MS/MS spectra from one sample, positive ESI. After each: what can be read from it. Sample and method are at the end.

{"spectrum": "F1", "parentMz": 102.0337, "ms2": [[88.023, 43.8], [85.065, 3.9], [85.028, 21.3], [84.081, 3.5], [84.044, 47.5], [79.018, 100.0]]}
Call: Formula: undetermined. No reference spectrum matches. Retention 2.2 min.

{"spectrum": "F2", "parentMz": 432.2797, "precursorCharge": "1+", "ms2": [[415.254, 21.5, "C18H39O10+"], [235.119, 5.4], [199.180, 10.0], [177.112, 23.0, "C8H17O4+"], [171.076, 6.5], [155.081, 5.1], [143.081, 6.5], [133.086, 70.1, "C6H13O3+"], [129.102, 6.3], [127.086, 4.6], [120.081, 12.6], [115.086, 5.3], [110.071, 16.6], [89.060, 100.0, "C4H9O2+"], [87.044, 6.2, "C4H7O2+"], [86.096, 53.6], [86.060, 14.3], [84.081, 4.9]]}
Call: Tentative composition C18H42NO10+. Retention 2.0 min.

{"spectrum": "F3", "parentMz": 385.2443, "ms2": [[298.175, 6.2, "C14H24N3O4+"], [288.191, 8.5, "C13H26N3O4+"], [254.150, 8.5, "C12H20N3O3+"], [215.139, 12.1, "C10H19N2O3+"], [202.107, 8.6, "C9H16NO4+"], [197.128, 45.8, "C10H17N2O2+"], [189.123, 6.2, "C8H17N2O3+"], [169.133, 100.0, "C9H17N2O+"], [155.081, 8.7, "C7H11N2O2+"], [129.102, 8.1, "C6H13N2O+"], [127.086, 7.4, "C6H11N2O+"], [123.116, 7.3, "C9H15+"], [116.070, 9.9, "C5H10NO2+"], [110.071, 10.7, "C5H8N3+"], [102.091, 40.8, "C5H12NO+"], [86.096, 40.4, "C5H12N+"], [86.060, 8.2, "C4H8NO+"], [84.081, 9.3, "C5H10N+"]]}
Call: Ion C18H33N4O5+, likely [M+H]+ of C18H32N4O5; structure open. Class: Polypeptides. A better scan would help confirm this. Retention 2.0 min.

{"spectrum": "F4", "parentMz": 549.2640, "ms2": [[429.212, 8.5, "C22H29N4O5+"], [223.108, 16.1, "C11H15N2O3+"], [197.129, 10.2, "C10H17N2O2+"], [173.092, 5.2, "C7H13N2O3+"], [171.076, 19.8, "C7H11N2O3+"], [155.081, 12.9, "C7H11N2O2+"], [143.081, 12.6, "C6H11N2O2+"], [136.076, 100.0, "C8H10NO+"], [129.102, 17.2, "C6H13N2O+"], [127.086, 19.0, "C6H11N2O+"], [120.081, 17.1, "C8H10N+"], [116.070, 21.2, "C5H10NO2+"], [115.087, 14.9, "C5H11N2O+"], [110.071, 9.4, "C5H8N3+"], [86.096, 41.0, "C5H12N+"], [86.060, 38.3, "C4H8NO+"], [84.081, 9.3, "C5H10N+"], [84.044, 10.0, "C4H6NO+"]]}
Call: Tentative composition C25H37N6O8+. Retention 2.1 min.

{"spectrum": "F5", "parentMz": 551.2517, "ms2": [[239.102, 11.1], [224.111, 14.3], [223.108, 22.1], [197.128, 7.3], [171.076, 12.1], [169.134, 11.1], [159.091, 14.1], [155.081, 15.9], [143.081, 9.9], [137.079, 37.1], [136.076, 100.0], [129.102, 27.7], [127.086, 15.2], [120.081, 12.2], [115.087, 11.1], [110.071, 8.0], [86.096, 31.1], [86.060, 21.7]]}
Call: Tentative composition C25H36N5O9+. What was isolated is the M+1 isotope of that ion. Retention 2.1 min.

{"spectrum": "F6", "parentMz": 387.2600, "precursorCharge": "1+", "ms2": [[290.149, 83.6], [268.129, 9.2], [199.144, 56.0, "C10H19N2O2+"], [189.123, 18.9, "C8H17N2O3+"], [177.102, 15.3, "C10H13N2O+"], [171.149, 100.0, "C9H19N2O+"], [171.076, 41.8, "C7H11N2O3+"], [157.097, 9.3, "C7H13N2O2+"], [143.118, 26.1, "C7H15N2O+"], [143.081, 29.5, "C6H11N2O2+"], [142.050, 12.3, "C6H8NO3+"], [132.102, 11.2, "C6H14NO2+"], [129.102, 27.6, "C6H13N2O+"], [120.081, 30.8, "C8H10N+"], [114.055, 11.1, "C5H8NO2+"], [110.071, 8.3, "C5H8N3+"], [86.096, 93.3, "C5H12N+"], [86.060, 74.1, "C4H8NO+"]]}
Call: Ion C18H35N4O5+, likely [M+H]+ of C18H34N4O5; structure open. Class: Polypeptides. Retention 2.1 min.

{"spectrum": "F7", "parentMz": 279.1695, "precursorCharge": "1+", "ms2": [[279.171, 9.5, "C15H23N2O3+ (precursor)"], [166.086, 13.0, "C9H12NO2+"], [120.081, 75.1, "C8H10N+"], [86.096, 100.0, "C5H12N+"]]}
Call: [M+H]+ of C15H22N2O3; a weak lead is H-Leu-Phe-OH, CC(C)CC(N)C(=O)NC(Cc1ccccc1)C(=O)O or something close to it. Retention 2.1 min.
Chance of each structure for C15H22N2O3 [M+H]+: H-Leu-Phe-OH, CC(C)CC(N)C(=O)NC(Cc1ccccc1)C(=O)O, p=0.53; H-Ile-Phe, CCC(C)C(N)C(=O)NC(Cc1ccccc1)C(=O)O, p=0.06; something else, p=0.41

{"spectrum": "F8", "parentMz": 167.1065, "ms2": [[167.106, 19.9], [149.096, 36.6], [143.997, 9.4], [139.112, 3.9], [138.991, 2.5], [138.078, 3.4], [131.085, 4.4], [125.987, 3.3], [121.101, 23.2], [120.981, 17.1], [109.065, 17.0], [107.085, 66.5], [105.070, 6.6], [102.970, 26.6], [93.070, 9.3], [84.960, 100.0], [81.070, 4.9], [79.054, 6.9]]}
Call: The ion is C10H15O2+. May be an in-source fragment. Retention 2.2 min.

{"spectrum": "F9", "parentMz": 476.3056, "ms2": [[459.280, 18.0, "C20H43O11+"], [254.151, 10.8, "C14H22O4+•"], [226.118, 6.6], [197.128, 7.8], [177.113, 22.5, "C8H17O4+"], [171.076, 8.1], [169.133, 27.6], [143.081, 8.1], [136.076, 12.0], [133.086, 79.4, "C6H13O3+"], [129.102, 9.5], [127.086, 7.3], [120.081, 17.6], [112.087, 9.7], [89.060, 100.0, "C4H9O2+"], [87.044, 6.9, "C4H7O2+"], [86.096, 23.2], [86.060, 13.9]]}
Call: Tentative composition C20H46NO11+. A better scan would help confirm this. Retention 2.1 min.

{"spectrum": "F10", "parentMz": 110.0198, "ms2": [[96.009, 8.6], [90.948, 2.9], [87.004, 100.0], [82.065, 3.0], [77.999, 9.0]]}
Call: Probably not a sample metabolite as such: magnesium adduct ion, MgC2H4N3O+. A better scan would help confirm this. Retention 2.0 min.

{"spectrum": "F11", "parentMz": 599.3898, "precursorCharge": "1+", "ms2": [[599.390, 100.0, "C31H55N2O9+ (precursor)"], [499.300, 8.8, "C25H43N2O8+"], [385.269, 9.4, "C20H37N2O5+"], [302.195, 8.4, "C15H28NO5+"], [298.201, 39.7, "C16H28NO4+"], [285.180, 10.5, "C14H25N2O4+"], [216.123, 77.3, "C10H18NO4+"], [202.107, 13.3, "C9H16NO4+"], [184.169, 82.7, "C11H22NO+"], [166.159, 10.2, "C11H20N+"], [159.065, 19.6, "C7H11O4+"], [123.117, 23.5, "C9H15+"], [115.039, 6.2, "C5H7O3+"], [102.091, 6.9, "C5H12NO+"], [86.096, 5.6, "C5H12N+"], [86.060, 6.0, "C4H8NO+"], [84.081, 37.9, "C5H10N+"], [81.070, 7.0, "C6H9+"]]}
Call: Tentative composition C31H55N2O9+. Retention 1.9 min.

{"spectrum": "F12", "parentMz": 492.2438, "precursorCharge": "1+", "ms2": [[429.212, 4.6, "C22H29N4O5+"], [312.156, 5.7, "C14H22N3O5+"], [294.144, 2.9], [251.102, 4.7, "C12H15N2O4+"], [225.123, 8.1, "C11H17N2O3+"], [223.107, 16.5, "C11H15N2O3+"], [205.097, 6.5, "C11H13N2O2+"], [197.128, 7.4, "C10H17N2O2+"], [188.071, 2.7], [181.097, 10.2, "C9H13N2O2+"], [177.102, 4.9, "C10H13N2O+"], [136.075, 100.0, "C8H10NO+"], [127.086, 2.6], [120.080, 2.8], [119.049, 3.0], [91.054, 3.3], [86.096, 11.4, "C5H12N+"], [86.060, 4.2, "C4H8NO+"]]}
Call: Ion C23H34N5O7+, likely [M+H]+ of C23H33N5O7; structure open. Retention 2.1 min.
Chance of each structure for C23H33N5O7 [M+H]+: CC(C)CC(NC(=O)C1CCC(=O)N1)C(=O)NC(CO)C(=O)NC(Cc1ccc(O)cc1)C(N)=O (in silico), p=0.14; something else, p=0.86

{"spectrum": "F13", "parentMz": 288.0199, "precursorCharge": "1+", "ms2": [[288.020, 38.9, "C10H11ClN3O3S+ (precursor)"], [159.010, 13.1, "C6H7O3S+"], [158.007, 11.0], [157.015, 100.0], [156.011, 81.2, "C6H6NO2S+"], [132.013, 4.2], [111.063, 2.9], [110.060, 2.7], [109.048, 38.8], [108.044, 36.5, "C6H6NO+"], [93.053, 5.0], [92.049, 3.8]]}
Call: Tentatively Cc1onc(NS(=O)(=O)c2ccc(N)cc2)c1Cl (C10H10ClN3O3S, [M+H]+). Retention 2.3 min.
Chance of each structure for C10H10ClN3O3S [M+H]+: Cc1onc(NS(=O)(=O)c2ccc(N)cc2)c1Cl, p=0.65; something else, p=0.35

{"spectrum": "F14", "parentMz": 388.2538, "precursorCharge": "1+", "ms2": [[371.227, 30.7, "C16H35O9+"], [327.200, 3.6], [283.175, 4.1, "C12H27O7+ from *OCCOCCOCCOCCOCCOCCO"], [221.138, 3.4], [177.112, 23.0, "C8H17O4+ from *CCOCCOCCOCCO"], [174.112, 5.4, "C8H16NO3+"], [171.076, 2.2], [136.076, 4.9], [133.086, 71.9, "C6H13O3+ from *CCOCCOCCO"], [129.102, 2.3], [127.086, 2.7], [120.081, 5.6], [107.070, 2.1], [89.060, 100.0, "C4H9O2+ from *CCOCCO"], [87.044, 4.3, "C4H7O2+"], [86.096, 10.1], [86.060, 3.9]]}
Call: [M+NH4]+ of C16H34O9, probably Octaethylene glycol, OCCOCCOCCOCCOCCOCCOCCOCCO. Retention 1.9 min.
Chance of each structure for C16H34O9 [M+NH4]+: Octaethylene glycol, OCCOCCOCCOCCOCCOCCOCCOCCO, p=0.90; something else, p=0.10

{"spectrum": "F15", "parentMz": 460.2531, "ms2": [[460.256, 43.3, "C22H38NO9+ (precursor)"], [272.148, 4.3, "C13H22NO5+"], [246.133, 100.0, "C11H20NO5+"], [216.123, 9.2, "C10H18NO4+"], [206.102, 3.7], [189.076, 19.3, "C8H13O5+"], [145.049, 4.5, "C6H9O4+"], [127.086, 3.1], [123.117, 23.5, "C9H15+"], [120.081, 2.9], [115.039, 4.9, "C5H7O3+"], [102.091, 7.4, "C5H12NO+"], [101.023, 7.1, "C4H5O3+"], [99.044, 7.1, "C5H7O2+"], [86.096, 7.4, "C5H12N+"], [86.060, 2.6], [84.081, 9.0, "C5H10N+"], [81.070, 7.4, "C6H9+"]]}
Call: Ion C22H38NO9+, likely [M+H]+ of C22H37NO9; structure open. Retention 2.1 min.
Chance of each structure for C22H37NO9 [M+H]+: COC(=O)CCC(=O)OC1CC(C)(C)N(CCOC(=O)CCC(=O)OCCO)C(C)(C)C1 (in silico), p=0.20; something else, p=0.80

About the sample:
Species: Homo sapiens
Mass spectrometer: Q Exactive
This injection: extract: methanol-water (1:1); method: C18 reverse phase, ESI positive, Q Exactive; clinical group: no disease reported; material: tooth powder
Title: phase2 1000 teeth
